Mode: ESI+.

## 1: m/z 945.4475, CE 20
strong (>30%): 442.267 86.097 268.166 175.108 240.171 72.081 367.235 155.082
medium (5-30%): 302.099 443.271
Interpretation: Low-mass fragments fit 155.082 C7H11N2O2+, 86.097 C5H12N+, 72.081 C4H10N+.

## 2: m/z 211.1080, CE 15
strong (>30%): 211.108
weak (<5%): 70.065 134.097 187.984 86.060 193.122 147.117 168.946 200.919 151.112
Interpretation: C10H15N2O3+; most likely C10H14N2O3 as [M+H]+. No structure assigned.

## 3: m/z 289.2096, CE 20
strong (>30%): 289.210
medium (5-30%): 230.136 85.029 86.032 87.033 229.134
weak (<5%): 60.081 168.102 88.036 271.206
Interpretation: Neutral losses: C3H9N to 230.136. Low-mass fragments fit 85.029 C4H5O2+, 60.081 C3H10N+.

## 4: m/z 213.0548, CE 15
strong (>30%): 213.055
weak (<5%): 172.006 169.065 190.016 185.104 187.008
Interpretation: Best ion formula, uncertain: C13H9O3+. May be an in-source fragment.

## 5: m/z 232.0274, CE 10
strong (>30%): 232.027 [C8H10NO5S+ precursor]
medium (5-30%): 152.070 [C8H10NO2+ from *Oc1ccc(NC(C)=O)cc1]
weak (<5%): 226.039 208.028 153.074
Interpretation: Likely Paracetamol sulfate, CC(=O)Nc1ccc(OS(=O)(=O)O)cc1 (C8H9NO5S, [M+H]+). Likely class: Organic sulfuric acids and derivatives. Estimated probability 0.90.
Possible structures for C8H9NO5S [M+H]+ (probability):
- 0.90 Paracetamol sulfate, CC(=O)Nc1ccc(OS(=O)(=O)O)cc1
- 0.10 not listed

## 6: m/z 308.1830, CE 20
strong (>30%): 249.110 [C12H18NaO4+ (loss of C3H9N)] 123.117 [C9H15+] 141.128 [C9H17O+]
medium (5-30%): 308.185 [C15H27NNaO4+ precursor] 81.070 [C6H9+] 291.126 285.102
weak (<5%): 267.091 90.977 187.133 [C10H19O3+]
Interpretation: Tentatively the lipid CAR 8:1 (C15H27NO4, [M+Na]+). Estimated probability 0.67.

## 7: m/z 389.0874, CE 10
strong (>30%): 213.055 [C13H9O3+]
medium (5-30%): 389.086 [C19H17O9+ precursor] 371.228 372.231
Interpretation: Best ion formula, uncertain: C19H17O9+. Estimated probability 0.57.

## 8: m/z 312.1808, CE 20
strong (>30%): 312.181 [C16H26NO5+ precursor]
medium (5-30%): 85.029 [C4H5O2+] 253.107 [C13H17O5+ (loss of C3H9N)] 169.086 [C9H13O3+] 133.101 [C10H13+] 148.063 284.173 60.081 [C3H10N+] 191.143 [C13H19O+] 190.084
Interpretation: Best ion formula, uncertain: C16H26NO5+. Estimated probability 0.64.
Possible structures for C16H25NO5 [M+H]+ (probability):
- 0.10 C[N+](C)(C)CC(CC(=O)[O-])OC(=O)CCCCCc1cc1=O (in silico)
- 0.90 not listed

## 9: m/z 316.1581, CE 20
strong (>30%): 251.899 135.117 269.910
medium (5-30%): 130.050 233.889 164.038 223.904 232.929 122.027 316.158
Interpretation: Low-mass fragments fit 135.117 C10H15+, 130.050 C5H8NO3+.

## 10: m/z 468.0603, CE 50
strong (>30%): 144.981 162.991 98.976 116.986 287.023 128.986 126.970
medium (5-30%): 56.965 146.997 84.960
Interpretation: Not annotated.

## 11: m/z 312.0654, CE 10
strong (>30%): 312.065 [C12H14N3O5S+ precursor]
medium (5-30%): 188.082 [C10H10N3O+] 148.063 [C8H8N2O+•] 147.055 [C8H7N2O+]
weak (<5%): 289.056 161.071 [C9H9N2O+] 271.046 187.074 [C10H9N3O+•] 294.170 99.055 [C4H7N2O+]
Interpretation: C12H14N3O5S+; most likely C12H13N3O5S as [M+H]+. No structure assigned. A better scan would help confirm this. Estimated probability 0.86.

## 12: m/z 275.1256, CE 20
strong (>30%): 85.029 [C4H5O2+] 275.125 [C14H20NaO4+ precursor] 197.116
medium (5-30%): 145.101 [C11H13+] 193.054 232.928 175.043 231.135 [C13H20NaO2+ (loss of CO2)] 214.918 196.112
Interpretation: Best ion formula, uncertain: C14H20NaO4+. Estimated probability 0.57.

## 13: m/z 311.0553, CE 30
strong (>30%): 122.027 [C3H8NO2S+] 134.009 [C4H8NS2+]
medium (5-30%): 130.050 [C5H8NO3+] 89.042 [C4H9S+] 265.158 76.021 [C2H6NS+] 178.226 88.039 [C3H6NO2+] 118.032 [C4H8NOS+] 84.044 [C4H6NO+]
Interpretation: [M+H]+ of C10H18N2O3S3; best candidate, uncertain: CSCCCNC(=S)SCC(NC(C)=O)C(=O)O. Estimated probability 0.59.
Possible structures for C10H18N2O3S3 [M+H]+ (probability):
- 0.59 CSCCCNC(=S)SCC(NC(C)=O)C(=O)O
- 0.41 not listed

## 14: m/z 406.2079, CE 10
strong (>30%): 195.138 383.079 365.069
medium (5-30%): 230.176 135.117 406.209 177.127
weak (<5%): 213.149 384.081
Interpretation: Neutral losses: C6H8O6 to 230.176. Low-mass fragments fit 135.117 C10H15+.

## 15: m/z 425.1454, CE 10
strong (>30%): 425.145 [C20H25O10+ precursor]
medium (5-30%): 407.134 [C20H23O9+ (loss of H2O)] 249.113 [C14H17O4+]
weak (<5%): 267.123 [C14H19O5+] 231.102 [C14H15O3+] 178.215 249.077 [C13H13O5+] 365.051 190.962 121.098
Interpretation: Best ion formula, uncertain: C20H25O10+. Estimated probability 0.58.

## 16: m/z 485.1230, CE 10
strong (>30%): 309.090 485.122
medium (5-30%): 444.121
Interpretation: Neutral losses: C6H8O6 to 309.090.

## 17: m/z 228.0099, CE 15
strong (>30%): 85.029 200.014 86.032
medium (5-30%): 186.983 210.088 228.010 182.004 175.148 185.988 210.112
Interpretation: Neutral losses: CO to 200.014, CH2O2 to 182.004.

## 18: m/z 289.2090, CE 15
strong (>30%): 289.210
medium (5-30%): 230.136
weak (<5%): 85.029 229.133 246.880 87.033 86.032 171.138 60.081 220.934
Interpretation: Neutral losses: C3H9N to 230.136. Low-mass fragments fit 85.029 C4H5O2+, 60.081 C3H10N+.

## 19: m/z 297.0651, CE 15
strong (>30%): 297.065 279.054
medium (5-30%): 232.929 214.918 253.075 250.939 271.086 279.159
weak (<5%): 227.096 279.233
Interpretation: Neutral losses: H2O to 279.054, CO2 to 253.075.

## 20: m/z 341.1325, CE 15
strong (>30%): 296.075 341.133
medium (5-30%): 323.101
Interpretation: Neutral losses: C2H7N to 296.075. Tentative formulas, best first: C19H21N2O2S+ (48% of fragment height).

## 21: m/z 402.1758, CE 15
strong (>30%): 191.107 [C12H15O2+]
medium (5-30%): 173.096 [C12H13O+] 91.054 [C7H7+] 392.693
weak (<5%): 334.008 141.018 [C6H5O4+] 355.995 347.793 327.003 58.954
Interpretation: C18H28NO9+; most likely C18H24O9 as [M+NH4]+. No structure assigned. A better scan would help confirm this. Estimated probability 0.92.

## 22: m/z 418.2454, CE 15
strong (>30%): 305.186 [C17H25N2O3+]
medium (5-30%): 418.244 [C21H32N5O4+ precursor]
weak (<5%): 360.122 114.066 [C4H8N3O+]
Interpretation: Best ion formula, uncertain: C21H32N5O4+. A better scan would help confirm this. Estimated probability 0.85.

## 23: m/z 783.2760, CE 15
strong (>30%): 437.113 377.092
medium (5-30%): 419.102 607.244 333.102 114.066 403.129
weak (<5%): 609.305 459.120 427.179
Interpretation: Neutral losses: C6H8O6 to 607.244. Low-mass fragments fit 114.066 C4H8N3O+.

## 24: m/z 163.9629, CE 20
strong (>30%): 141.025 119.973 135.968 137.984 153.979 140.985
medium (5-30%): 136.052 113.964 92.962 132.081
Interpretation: Neutral losses: CO to 135.968, CO2 to 119.973.

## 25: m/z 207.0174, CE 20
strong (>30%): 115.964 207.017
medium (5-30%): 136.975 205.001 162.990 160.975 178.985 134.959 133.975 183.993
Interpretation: Neutral losses: C2H6O to 160.975.

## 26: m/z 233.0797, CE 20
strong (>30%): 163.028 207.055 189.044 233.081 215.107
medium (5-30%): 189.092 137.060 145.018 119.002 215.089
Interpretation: Low-mass fragments fit 137.060 C8H9O2+.

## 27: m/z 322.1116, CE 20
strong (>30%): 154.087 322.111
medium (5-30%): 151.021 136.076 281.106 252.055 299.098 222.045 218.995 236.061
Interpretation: Low-mass fragments fit 154.087 C8H12NO2+, 136.076 C8H10NO+.

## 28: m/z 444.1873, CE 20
strong (>30%): 233.118 [C14H17O3+] 251.128 [C14H19O4+]
medium (5-30%): 268.100 137.060 [C8H9O2+] 287.117 267.097 176.969 207.114 300.339 215.937
Interpretation: C20H30NO10+; most likely C20H26O10 as [M+NH4]+. No structure assigned. Estimated probability 0.80.

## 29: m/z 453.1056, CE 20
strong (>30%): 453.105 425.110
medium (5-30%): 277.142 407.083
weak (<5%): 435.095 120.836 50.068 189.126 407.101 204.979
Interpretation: Neutral losses: H2O to 435.095, CO to 425.110. Tentative formulas, best first: C16H22N4NaO8S+ (71% of fragment height).

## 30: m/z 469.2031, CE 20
strong (>30%): 293.173 [C15H26NaO4+]
medium (5-30%): 293.103 469.206 [C21H34NaO10+ precursor] 293.032 335.043 197.081 [C10H13O4+] 294.031 311.044
weak (<5%): 249.042 336.041
Interpretation: Composition C21H34NaO10+; not identified further. A better scan would help confirm this. Estimated probability 0.95.

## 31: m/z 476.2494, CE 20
strong (>30%): 300.217 [C16H30NO4+] 476.249 [C22H38NO10+ precursor]
medium (5-30%): 241.143 [C13H21O4+] 133.086 [C6H13O3+] 89.060 [C4H9O2+]
weak (<5%): 300.123 459.280 265.107
Interpretation: Best ion formula, uncertain: C22H38NO10+. Estimated probability 0.81.

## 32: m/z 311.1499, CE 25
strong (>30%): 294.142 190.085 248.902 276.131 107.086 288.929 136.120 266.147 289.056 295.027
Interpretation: Composition C16H23O6+; not identified further. A better scan would help confirm this. Much of the strong signal is not assigned to this ion.

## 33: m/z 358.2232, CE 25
strong (>30%): 358.223 [C18H32NO6+ precursor] 317.070 179.107 [C11H15O2+] 173.096 [C12H13O+]
medium (5-30%): 85.029 [C4H5O2+] 141.019 [C6H5O4+] 335.081 151.112 [C10H15O+] 133.102 [C10H13+] 281.138 [C15H21O5+ (loss of C3H11NO)]
Interpretation: Best ion formula, uncertain: C18H32NO6+. A better scan would help confirm this. Estimated probability 0.80.

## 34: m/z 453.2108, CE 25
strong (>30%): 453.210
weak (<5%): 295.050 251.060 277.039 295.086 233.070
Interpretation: Best ion formula, uncertain: C18H38KO10+. Another ion of the same compound would help confirm this.

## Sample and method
Study organism: Homo sapiens
Study: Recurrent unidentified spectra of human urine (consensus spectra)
